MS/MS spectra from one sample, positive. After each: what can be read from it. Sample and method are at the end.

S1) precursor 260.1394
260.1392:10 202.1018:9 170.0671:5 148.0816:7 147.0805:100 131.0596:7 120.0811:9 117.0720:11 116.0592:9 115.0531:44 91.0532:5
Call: Ion formula probably C14H18N3O2+. This ion alone may not settle the call. Estimated probability 0.75. RT = 185 s.
Assigned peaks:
  91.0532 C7H7+ loss of C7H11N3O2
  120.0811 C8H10N+ loss of C6H8N2O2
  131.0596 C8H7N2+ loss of C6H11NO2
  147.0805 C10H11O+ loss of C4H7N3O
  260.1392 precursor

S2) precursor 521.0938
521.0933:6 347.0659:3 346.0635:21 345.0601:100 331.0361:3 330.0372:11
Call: [M+H]+ of C23H20O14; a weak lead is COc1c(-c2ccc(OC3OC(C(=O)O)C(O)C(O)C3O)c(O)c2)oc2cc3c(c(O)c2c1=O)OCO3 or something close to it. Estimated probability 0.51. RT = 276 s.
Assigned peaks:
  330.0372 C16H10O8+•
  345.0601 C17H13O8+ loss of C6H8O6
  521.0933 precursor
Possible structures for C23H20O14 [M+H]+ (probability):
  COc1c(-c2ccc(OC3OC(C(=O)O)C(O)C(O)C3O)c(O)c2)oc2cc3c(c(O)c2c1=O)OCO3: 24%
  something else: 76%

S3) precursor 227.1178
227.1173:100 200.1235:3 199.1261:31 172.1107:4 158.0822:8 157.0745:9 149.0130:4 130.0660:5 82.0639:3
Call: Ion formula probably C14H15N2O+. This ion alone may not settle the call. RT = 303 s

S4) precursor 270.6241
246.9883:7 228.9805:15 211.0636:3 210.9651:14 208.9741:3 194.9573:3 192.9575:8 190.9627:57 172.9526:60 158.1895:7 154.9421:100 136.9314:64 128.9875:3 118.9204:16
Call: Reads as inorganic or metal-containing ion. Estimated probability 0.80. RT = 403 s

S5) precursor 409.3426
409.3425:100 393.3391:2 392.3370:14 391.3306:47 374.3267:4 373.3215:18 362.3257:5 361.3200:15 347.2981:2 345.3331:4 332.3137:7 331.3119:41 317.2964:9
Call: Ion formula probably C24H45N2O3+. Estimated probability 0.89. RT = 406 s.
Assigned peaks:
  331.3119 C22H39N2+ loss of C2H6O3
  361.3200 C23H41N2O+ loss of CH4O2
  373.3215 C24H41N2O+ loss of 2 H2O
  391.3306 C24H43N2O2+ loss of H2O
  409.3425 precursor

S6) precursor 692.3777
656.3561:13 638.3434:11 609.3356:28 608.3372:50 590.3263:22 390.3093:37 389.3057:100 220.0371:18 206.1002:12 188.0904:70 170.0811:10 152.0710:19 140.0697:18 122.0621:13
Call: Neutral losses: 2 H2O to 656.3561, 3 H2O to 638.3434. Low-mass fragments fit 170.0811 C8H12NO3+, 152.0710 C8H10NO2+. RT = 426 s

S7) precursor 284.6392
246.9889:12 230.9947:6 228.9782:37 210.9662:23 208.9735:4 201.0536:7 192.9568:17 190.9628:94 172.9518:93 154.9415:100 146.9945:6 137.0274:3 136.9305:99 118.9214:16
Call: Reads as inorganic or metal-containing ion. Estimated probability 0.80. RT = 435 s

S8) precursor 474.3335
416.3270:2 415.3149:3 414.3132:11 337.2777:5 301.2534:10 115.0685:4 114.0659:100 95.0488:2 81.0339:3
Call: Ion formula probably C27H44N3O4+. Estimated probability 0.64. RT = 439 s.
Assigned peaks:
  114.0659 C4H8N3O+
  301.2534 C21H33O+ loss of C6H11N3O3

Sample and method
Source given for the study: food metagenome
MS platform: maXis
Run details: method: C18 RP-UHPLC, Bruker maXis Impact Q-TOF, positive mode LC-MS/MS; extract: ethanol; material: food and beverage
Dataset: Global Foodomics dataset 3500
